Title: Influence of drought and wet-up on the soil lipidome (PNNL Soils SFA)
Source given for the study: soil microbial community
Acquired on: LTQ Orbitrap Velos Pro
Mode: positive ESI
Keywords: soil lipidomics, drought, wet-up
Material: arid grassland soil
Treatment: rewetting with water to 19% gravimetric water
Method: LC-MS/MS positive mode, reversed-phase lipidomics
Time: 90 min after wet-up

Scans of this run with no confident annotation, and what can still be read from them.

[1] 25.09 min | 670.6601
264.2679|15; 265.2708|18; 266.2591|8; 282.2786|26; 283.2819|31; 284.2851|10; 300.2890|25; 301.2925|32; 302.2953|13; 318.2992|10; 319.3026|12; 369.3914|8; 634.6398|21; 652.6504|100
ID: Composition C42H86NO4+; not identified further. The selected precursor is its M+2 isotope peak.

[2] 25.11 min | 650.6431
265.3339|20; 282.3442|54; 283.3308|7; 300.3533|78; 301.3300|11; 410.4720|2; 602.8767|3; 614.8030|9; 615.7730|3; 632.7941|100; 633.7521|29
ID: Tentative composition C42H84NO3+. Some main peaks are unassigned, so the spectrum may be mixed.

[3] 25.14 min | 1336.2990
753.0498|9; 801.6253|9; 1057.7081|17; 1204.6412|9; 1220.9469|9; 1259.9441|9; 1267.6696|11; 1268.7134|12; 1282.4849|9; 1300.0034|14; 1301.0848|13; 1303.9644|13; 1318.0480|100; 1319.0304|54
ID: Tentative composition C84H171N2O8+. This ion alone may not settle the call. Some main peaks are unassigned, so the spectrum may be mixed.

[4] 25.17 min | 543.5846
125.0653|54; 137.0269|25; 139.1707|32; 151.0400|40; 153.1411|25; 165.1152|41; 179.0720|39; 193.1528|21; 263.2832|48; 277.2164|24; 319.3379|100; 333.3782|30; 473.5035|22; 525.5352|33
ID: Tentative composition C39H75+. A better scan would help confirm this. Some main peaks are unassigned, so the spectrum may be mixed.

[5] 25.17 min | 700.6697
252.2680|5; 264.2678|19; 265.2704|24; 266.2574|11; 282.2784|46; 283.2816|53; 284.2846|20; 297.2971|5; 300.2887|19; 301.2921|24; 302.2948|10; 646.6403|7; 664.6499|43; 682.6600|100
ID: Tentative composition C43H88NO5+. The selected precursor is its M+2 isotope peak.

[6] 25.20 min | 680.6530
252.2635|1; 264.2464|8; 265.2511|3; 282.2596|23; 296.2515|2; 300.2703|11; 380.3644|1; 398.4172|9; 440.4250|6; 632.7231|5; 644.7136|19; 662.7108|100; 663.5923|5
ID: Composition C43H86NO4+; not identified further. A better scan would help confirm this. Some main peaks are unassigned, so the spectrum may be mixed.

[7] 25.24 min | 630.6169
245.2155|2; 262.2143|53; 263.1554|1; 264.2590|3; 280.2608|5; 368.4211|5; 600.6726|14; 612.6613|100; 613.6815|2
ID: Tentative composition C42H80NO2+. A better scan would help confirm this. Some main peaks are unassigned, so the spectrum may be mixed.

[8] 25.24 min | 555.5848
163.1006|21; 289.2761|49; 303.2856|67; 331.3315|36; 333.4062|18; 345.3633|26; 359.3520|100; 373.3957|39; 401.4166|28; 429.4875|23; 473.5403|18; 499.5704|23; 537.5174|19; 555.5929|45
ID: Composition C40H75+; not identified further. A better scan would help confirm this. Some main peaks are unassigned, so the spectrum may be mixed.

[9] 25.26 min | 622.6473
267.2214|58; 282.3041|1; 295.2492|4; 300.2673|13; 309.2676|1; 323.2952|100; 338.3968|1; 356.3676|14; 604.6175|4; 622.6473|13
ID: Tentative composition C41H84NO2+. A better scan would help confirm this.

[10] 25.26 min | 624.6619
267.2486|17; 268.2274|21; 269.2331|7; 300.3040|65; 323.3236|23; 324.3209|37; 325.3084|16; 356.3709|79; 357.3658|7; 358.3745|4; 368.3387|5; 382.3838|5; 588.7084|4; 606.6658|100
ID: Tentative composition C41H86NO2+. A better scan would help confirm this.

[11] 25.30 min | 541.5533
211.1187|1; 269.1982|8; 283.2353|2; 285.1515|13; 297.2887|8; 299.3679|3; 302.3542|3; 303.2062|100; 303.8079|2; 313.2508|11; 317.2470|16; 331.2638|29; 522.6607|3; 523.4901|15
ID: Tentative composition C35H73O3+. A better scan would help confirm this. Some main peaks are unassigned, so the spectrum may be mixed.

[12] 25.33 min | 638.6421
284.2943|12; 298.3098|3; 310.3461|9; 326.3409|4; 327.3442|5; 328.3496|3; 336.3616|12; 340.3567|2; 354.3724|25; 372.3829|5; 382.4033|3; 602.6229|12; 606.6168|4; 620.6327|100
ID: Probably Cer 41:0;O2, C41H83NO3, as [M+H]+.
Assigned peaks: m/z 284.2943 C18H38NO+; m/z 310.3461 C21H44N+; m/z 326.3409 C21H44NO+; m/z 336.3616 C23H46N+; m/z 354.3724 C23H48NO+; m/z 372.3829 C23H50NO2+; m/z 602.6229 C41H80NO+ (loss of 2 H2O); m/z 606.6168 C40H80NO2+ (loss of CH4O); m/z 620.6327 C41H82NO2+ (loss of H2O)

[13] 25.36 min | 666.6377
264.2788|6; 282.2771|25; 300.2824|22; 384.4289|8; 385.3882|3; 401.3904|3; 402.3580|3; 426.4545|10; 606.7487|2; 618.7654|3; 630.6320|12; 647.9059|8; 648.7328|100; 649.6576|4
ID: Tentative composition C42H84NO4+.

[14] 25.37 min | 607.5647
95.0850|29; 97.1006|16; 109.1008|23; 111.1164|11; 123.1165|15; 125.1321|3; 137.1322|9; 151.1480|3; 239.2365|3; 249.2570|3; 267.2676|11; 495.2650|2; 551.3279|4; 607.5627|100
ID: Composition C39H75O4+; not identified further.
Assigned peaks: m/z 95.0850 C7H11+; m/z 97.1006 C7H13+; m/z 109.1008 C8H13+; m/z 111.1164 C8H15+; m/z 123.1165 C9H15+; m/z 125.1321 C9H17+; m/z 137.1322 C10H17+; m/z 151.1480 C11H19+; m/z 239.2365 C16H31O+; m/z 249.2570 C18H33+; m/z 267.2676 C18H35O+; m/z 607.5627 precursor

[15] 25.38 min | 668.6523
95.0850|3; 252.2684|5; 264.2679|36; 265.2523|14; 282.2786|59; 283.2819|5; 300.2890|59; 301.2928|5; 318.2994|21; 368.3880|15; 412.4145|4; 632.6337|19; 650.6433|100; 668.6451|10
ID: Probably Cer 42:0;O3, C42H85NO4, as [M+H]+.
Assigned peaks: m/z 252.2684 C17H34N+; m/z 264.2679 C18H34N+; m/z 265.2523 C18H33O+; m/z 282.2786 C18H36NO+; m/z 300.2890 C18H38NO2+; m/z 318.2994 C18H40NO3+; m/z 368.3880 C24H50NO+; m/z 632.6337 C42H82NO2+ (loss of 2 H2O); m/z 650.6433 C42H84NO3+ (loss of H2O)
